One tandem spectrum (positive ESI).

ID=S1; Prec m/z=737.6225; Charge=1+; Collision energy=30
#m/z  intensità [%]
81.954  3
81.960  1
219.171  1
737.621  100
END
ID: Ion formula probably C50H82NaO2+. This ion alone may not settle the call. tR 6.6 min.

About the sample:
Species: Arabidopsis thaliana
MS platform: Thermo Q Exactive HF hybrid Orbitrap
Material: plant tissue
Method: lipidomics, CSH C18, positive mode
Dataset: Arabidopsis Nit1 knockout metabolomics
